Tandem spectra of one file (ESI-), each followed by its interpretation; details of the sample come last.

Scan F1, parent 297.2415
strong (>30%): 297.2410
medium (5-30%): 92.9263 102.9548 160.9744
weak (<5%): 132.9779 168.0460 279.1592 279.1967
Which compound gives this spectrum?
Reads as inorganic or metal-containing ion. tR 711 s. Collision energy 25.

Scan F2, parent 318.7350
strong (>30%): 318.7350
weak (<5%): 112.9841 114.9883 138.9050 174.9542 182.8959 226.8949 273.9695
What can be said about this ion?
Reads as inorganic or metal-containing ion. tR 711 s. Collision energy 25.

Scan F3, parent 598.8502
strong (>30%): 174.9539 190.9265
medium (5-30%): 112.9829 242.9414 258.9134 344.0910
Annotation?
Reads as inorganic or metal-containing ion. tR 711 s. Collision energy 25.

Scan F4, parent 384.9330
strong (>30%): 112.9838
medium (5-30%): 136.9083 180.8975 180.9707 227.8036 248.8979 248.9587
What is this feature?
Reads as inorganic or metal-containing ion. tR 712 s. Collision energy 25.

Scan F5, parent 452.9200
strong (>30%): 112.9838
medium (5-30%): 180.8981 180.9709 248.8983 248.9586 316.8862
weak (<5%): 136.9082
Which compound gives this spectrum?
Reads as inorganic or metal-containing ion. tR 712 s. Collision energy 25.

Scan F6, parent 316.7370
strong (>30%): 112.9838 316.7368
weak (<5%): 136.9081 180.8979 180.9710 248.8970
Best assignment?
Reads as inorganic or metal-containing ion. tR 712 s. Collision energy 25.

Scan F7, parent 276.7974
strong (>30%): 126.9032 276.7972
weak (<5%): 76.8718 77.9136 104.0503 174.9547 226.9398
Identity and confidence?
Reads as inorganic or metal-containing ion. A better scan would help confirm this. tR 712 s. Collision energy 25.

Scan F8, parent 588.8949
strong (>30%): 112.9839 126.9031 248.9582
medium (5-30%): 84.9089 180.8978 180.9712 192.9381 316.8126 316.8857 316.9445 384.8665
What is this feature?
Reads as inorganic or metal-containing ion. tR 712 s. Collision energy 25.

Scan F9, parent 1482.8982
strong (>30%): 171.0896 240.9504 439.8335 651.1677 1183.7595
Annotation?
Tentative composition C73H132N3O27-. A better scan would help confirm this. Much of the strong signal is not assigned to this ion. tR 712 s. Collision energy 25.

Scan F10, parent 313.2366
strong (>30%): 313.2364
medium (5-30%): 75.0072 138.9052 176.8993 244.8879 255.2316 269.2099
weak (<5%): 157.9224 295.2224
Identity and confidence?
Tentative composition C18H33O4-. tR 713 s. Collision energy 25.
Candidates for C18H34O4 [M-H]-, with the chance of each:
  2-hexadecanoyloxyacetic acid, CCCCCCCCCCCCCCCC(=O)OCC(=O)O, p=0.16
  none of these, p=0.84

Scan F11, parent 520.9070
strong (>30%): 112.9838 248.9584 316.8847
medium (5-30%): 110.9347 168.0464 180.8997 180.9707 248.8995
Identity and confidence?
Reads as inorganic or metal-containing ion. tR 713 s. Collision energy 25.

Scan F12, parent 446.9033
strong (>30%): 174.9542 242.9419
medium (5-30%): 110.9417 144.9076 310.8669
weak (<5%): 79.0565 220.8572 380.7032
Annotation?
Reads as inorganic or metal-containing ion. tR 713 s. Collision energy 25.

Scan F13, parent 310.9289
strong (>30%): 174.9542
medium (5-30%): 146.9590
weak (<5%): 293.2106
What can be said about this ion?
Reads as inorganic or metal-containing ion. tR 713 s. Collision energy 25.

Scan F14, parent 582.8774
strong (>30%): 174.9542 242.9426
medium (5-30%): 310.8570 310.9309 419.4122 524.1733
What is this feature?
Reads as inorganic or metal-containing ion. tR 714 s. Collision energy 25.

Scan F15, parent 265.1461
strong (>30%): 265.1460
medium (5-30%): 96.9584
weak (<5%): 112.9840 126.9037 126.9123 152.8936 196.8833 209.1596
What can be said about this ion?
Reads as inorganic or metal-containing ion. tR 714 s. Collision energy 25.

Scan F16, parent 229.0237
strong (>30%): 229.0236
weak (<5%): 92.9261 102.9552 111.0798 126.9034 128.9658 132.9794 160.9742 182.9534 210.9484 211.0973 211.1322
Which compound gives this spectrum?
Reads as inorganic or metal-containing ion. tR 714 s. Collision energy 25.

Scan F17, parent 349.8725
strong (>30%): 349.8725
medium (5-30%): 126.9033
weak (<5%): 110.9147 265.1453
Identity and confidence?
Reads as inorganic or metal-containing ion. A better scan would help confirm this. tR 715 s. Collision energy 25.

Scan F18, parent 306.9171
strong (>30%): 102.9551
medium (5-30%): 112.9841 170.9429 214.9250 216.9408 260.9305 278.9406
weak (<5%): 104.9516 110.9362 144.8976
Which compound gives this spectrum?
Reads as inorganic or metal-containing ion. tR 715 s. Collision energy 25.

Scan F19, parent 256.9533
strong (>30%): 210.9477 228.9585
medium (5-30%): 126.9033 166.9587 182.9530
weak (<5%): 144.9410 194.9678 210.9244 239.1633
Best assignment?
Reads as inorganic or metal-containing ion. The spectrum may be mixed. tR 715 s. Collision energy 25.

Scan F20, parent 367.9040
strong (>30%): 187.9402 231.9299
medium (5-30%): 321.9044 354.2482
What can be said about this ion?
Reads as inorganic or metal-containing ion. tR 715 s. Collision energy 25.

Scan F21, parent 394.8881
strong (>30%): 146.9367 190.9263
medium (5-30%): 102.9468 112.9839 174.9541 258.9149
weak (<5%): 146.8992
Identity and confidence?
Reads as inorganic or metal-containing ion. tR 716 s. Collision energy 25.

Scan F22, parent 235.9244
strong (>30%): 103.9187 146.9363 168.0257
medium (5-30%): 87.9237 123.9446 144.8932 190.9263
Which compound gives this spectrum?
Reads as inorganic or metal-containing ion. tR 716 s. Collision energy 25.

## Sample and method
Sample origin: Mus musculus
MS platform: Thermo Q Exactive Plus Orbitrap
Study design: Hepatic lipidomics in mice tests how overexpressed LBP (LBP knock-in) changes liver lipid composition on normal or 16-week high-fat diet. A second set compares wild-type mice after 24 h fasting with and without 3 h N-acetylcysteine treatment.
Sample metadata: time: 16 weeks; treatment: high-fat diet; genotype: LBP overexpression knock-in (LBP KI/KI); method: negative mode, reversed phase C18; material: liver
Dataset: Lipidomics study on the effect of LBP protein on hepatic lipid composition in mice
